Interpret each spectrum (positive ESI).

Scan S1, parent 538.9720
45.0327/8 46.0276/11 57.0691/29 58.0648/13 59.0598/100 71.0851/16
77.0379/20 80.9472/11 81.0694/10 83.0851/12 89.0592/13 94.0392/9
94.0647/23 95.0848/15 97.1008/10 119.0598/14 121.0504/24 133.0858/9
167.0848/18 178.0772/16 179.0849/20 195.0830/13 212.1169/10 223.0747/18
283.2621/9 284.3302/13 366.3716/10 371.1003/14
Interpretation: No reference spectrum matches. Formula: undetermined. Low-mass fragments fit 97.1008 C7H13+, 94.0647 C6H8N+, 58.0648 C3H8N+. RT 19.2 min.

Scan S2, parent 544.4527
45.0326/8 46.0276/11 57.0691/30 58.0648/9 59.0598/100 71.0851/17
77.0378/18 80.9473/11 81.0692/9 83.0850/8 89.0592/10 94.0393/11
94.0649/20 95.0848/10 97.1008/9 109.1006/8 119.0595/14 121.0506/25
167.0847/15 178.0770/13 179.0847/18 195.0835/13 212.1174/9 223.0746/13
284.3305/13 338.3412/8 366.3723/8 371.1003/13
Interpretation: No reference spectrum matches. Formula: undetermined. Low-mass fragments fit 121.0506 C5H5N4+, 97.1008 C7H13+, 94.0649 C6H8N+, 58.0648 C3H8N+. RT 19.3 min.

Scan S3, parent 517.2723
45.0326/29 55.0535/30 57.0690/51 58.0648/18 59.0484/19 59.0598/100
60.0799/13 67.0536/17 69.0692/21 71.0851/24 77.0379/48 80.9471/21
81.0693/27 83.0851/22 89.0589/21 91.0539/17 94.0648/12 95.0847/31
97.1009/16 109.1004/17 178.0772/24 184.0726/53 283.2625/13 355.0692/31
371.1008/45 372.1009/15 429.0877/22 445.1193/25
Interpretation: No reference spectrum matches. Formula: undetermined. Low-mass fragments fit 97.1009 C7H13+, 94.0648 C6H8N+, 91.0539 C7H7+, 71.0851 C5H11+, 58.0648 C3H8N+. RT 19.3 min.

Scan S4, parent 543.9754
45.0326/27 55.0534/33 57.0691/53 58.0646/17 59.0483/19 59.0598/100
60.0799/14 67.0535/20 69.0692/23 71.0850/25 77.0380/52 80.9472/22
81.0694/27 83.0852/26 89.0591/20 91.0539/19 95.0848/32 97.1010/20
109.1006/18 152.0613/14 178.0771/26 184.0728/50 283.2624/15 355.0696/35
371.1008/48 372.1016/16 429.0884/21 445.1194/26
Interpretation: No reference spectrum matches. Formula: undetermined. Low-mass fragments fit 97.1010 C7H13+, 91.0539 C7H7+, 83.0852 C6H11+. RT 19.3 min.

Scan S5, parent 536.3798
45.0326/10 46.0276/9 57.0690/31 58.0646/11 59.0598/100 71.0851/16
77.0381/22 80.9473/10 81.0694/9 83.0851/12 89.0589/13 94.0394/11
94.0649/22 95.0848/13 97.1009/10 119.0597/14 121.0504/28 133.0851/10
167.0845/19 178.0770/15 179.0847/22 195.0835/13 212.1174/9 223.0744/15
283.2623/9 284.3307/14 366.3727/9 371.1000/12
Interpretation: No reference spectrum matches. Formula: undetermined. Low-mass fragments fit 97.1009 C7H13+, 94.0649 C6H8N+. RT 19.3 min.

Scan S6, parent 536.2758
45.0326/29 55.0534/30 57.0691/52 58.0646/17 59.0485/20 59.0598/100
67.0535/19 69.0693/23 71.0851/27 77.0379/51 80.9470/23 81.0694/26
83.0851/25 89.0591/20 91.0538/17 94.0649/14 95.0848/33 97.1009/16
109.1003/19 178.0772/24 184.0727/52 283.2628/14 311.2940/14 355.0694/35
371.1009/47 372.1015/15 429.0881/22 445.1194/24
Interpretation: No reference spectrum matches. Formula: undetermined. Low-mass fragments fit 97.1009 C7H13+, 94.0649 C6H8N+. RT 19.3 min.

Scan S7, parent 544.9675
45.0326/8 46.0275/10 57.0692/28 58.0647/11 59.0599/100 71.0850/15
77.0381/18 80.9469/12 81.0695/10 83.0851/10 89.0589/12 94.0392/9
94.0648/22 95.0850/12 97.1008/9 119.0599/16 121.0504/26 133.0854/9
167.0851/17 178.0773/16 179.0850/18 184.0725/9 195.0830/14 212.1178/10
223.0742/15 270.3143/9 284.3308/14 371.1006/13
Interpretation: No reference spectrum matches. Formula: undetermined. Low-mass fragments fit 97.1008 C7H13+, 94.0648 C6H8N+, 81.0695 C6H9+, 58.0647 C3H8N+. RT 19.3 min.

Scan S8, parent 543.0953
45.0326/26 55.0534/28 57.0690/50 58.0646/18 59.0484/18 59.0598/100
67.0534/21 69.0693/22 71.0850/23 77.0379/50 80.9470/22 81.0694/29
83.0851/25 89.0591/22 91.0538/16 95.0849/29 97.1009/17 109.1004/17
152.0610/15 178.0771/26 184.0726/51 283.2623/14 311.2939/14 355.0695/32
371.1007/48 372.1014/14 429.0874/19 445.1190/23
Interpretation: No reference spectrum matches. Formula: undetermined. Losses from the precursor: H3PO4 to 445.1190. Low-mass fragments fit 97.1009 C7H13+. RT 19.3 min.

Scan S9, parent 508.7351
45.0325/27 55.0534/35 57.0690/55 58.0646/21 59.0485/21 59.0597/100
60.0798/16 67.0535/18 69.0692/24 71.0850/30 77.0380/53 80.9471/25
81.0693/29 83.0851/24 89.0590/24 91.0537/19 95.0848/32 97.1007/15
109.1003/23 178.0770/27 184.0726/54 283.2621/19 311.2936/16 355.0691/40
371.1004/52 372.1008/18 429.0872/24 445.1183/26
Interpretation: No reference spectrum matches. Formula: undetermined. RT 19.3 min.

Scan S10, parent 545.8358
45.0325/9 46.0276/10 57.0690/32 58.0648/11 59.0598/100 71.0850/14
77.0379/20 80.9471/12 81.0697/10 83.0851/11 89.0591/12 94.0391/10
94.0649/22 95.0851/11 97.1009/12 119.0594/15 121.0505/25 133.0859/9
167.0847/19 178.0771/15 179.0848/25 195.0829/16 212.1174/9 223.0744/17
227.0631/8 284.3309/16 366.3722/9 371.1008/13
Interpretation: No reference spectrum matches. Formula: undetermined. Low-mass fragments fit 121.0505 C5H5N4+, 97.1009 C7H13+, 94.0649 C6H8N+, 83.0851 C6H11+, 81.0697 C6H9+, 58.0648 C3H8N+. RT 19.3 min.

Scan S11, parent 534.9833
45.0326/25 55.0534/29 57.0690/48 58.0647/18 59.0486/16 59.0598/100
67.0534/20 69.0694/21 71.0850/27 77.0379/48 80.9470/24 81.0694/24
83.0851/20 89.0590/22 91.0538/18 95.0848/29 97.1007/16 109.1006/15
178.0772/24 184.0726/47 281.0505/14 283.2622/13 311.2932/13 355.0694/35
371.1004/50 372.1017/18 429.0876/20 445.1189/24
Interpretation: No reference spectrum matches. Formula: undetermined. Low-mass fragments fit 91.0538 C7H7+, 83.0851 C6H11+, 58.0647 C3H8N+. RT 19.3 min.

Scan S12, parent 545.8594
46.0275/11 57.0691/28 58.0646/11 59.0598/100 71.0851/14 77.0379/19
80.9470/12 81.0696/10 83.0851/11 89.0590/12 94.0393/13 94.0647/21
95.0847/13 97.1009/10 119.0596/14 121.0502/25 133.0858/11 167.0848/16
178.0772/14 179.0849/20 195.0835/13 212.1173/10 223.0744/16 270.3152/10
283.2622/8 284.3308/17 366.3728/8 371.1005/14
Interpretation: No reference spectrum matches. Formula: undetermined. Low-mass fragments fit 97.1009 C7H13+, 94.0647 C6H8N+, 83.0851 C6H11+, 81.0696 C6H9+, 71.0851 C5H11+. RT 19.3 min.

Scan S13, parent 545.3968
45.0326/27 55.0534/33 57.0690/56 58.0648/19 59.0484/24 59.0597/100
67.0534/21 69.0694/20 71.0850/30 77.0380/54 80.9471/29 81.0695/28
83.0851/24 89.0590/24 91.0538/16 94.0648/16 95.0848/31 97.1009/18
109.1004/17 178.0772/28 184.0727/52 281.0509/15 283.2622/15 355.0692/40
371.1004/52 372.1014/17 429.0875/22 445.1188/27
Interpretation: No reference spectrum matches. Formula: undetermined. Low-mass fragments fit 97.1009 C7H13+, 94.0648 C6H8N+, 83.0851 C6H11+, 81.0695 C6H9+, 58.0648 C3H8N+. RT 19.4 min.

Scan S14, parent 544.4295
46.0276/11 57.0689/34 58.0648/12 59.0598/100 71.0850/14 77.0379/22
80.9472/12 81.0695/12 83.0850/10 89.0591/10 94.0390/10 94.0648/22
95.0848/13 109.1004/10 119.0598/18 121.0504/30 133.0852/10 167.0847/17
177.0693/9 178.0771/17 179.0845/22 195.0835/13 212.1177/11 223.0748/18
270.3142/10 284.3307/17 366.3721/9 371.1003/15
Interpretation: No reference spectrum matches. Formula: undetermined. Low-mass fragments fit 94.0648 C6H8N+, 81.0695 C6H9+, 58.0648 C3H8N+. RT 19.4 min.

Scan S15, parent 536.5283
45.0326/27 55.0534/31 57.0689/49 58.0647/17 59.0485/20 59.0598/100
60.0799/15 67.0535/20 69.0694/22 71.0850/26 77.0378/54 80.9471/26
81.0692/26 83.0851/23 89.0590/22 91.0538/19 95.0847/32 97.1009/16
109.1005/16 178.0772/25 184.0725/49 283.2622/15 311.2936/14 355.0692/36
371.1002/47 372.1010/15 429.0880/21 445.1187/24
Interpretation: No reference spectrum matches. Formula: undetermined. Low-mass fragments fit 97.1009 C7H13+, 91.0538 C7H7+. RT 19.4 min.

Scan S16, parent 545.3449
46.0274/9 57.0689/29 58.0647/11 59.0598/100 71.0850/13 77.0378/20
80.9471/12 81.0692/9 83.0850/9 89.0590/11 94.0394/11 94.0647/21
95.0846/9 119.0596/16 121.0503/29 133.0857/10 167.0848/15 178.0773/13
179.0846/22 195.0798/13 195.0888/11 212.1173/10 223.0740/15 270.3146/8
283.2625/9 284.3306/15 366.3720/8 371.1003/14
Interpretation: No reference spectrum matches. Formula: undetermined. Low-mass fragments fit 58.0647 C3H8N+. RT 19.4 min.

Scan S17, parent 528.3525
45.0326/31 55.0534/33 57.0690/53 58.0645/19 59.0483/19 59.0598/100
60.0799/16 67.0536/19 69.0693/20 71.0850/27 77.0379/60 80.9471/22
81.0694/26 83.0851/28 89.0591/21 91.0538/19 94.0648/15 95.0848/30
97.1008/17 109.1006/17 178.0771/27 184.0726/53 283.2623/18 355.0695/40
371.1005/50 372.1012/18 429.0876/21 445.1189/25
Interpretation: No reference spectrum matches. Formula: undetermined. Low-mass fragments fit 97.1008 C7H13+, 94.0648 C6H8N+. RT 19.4 min.

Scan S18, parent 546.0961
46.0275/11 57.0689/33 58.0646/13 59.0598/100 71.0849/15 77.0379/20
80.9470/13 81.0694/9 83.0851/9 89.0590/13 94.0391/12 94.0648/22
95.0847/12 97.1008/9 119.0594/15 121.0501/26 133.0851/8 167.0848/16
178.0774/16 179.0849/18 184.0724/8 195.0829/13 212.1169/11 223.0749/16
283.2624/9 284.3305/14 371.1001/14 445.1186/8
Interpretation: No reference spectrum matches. Formula: undetermined. Low-mass fragments fit 121.0501 C4H9O4+, 97.1008 C7H13+, 94.0648 C6H8N+. RT 19.4 min.

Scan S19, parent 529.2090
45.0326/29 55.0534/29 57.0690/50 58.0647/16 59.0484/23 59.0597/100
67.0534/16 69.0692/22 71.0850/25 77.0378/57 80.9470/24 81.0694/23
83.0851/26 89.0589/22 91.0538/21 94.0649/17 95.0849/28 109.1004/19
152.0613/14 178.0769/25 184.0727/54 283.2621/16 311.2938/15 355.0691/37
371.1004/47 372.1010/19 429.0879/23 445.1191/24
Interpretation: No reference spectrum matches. Formula: undetermined. Low-mass fragments fit 94.0649 C6H8N+, 58.0647 C3H8N+. RT 19.4 min.

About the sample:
Source given for the study: Water
Preparation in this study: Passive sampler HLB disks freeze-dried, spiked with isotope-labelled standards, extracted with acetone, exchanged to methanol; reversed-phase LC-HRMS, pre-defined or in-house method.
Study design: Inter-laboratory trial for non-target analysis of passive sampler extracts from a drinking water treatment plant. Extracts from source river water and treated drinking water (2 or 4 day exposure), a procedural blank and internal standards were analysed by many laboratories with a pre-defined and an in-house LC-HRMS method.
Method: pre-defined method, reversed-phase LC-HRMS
Material: river water passive sampler extract
Accession: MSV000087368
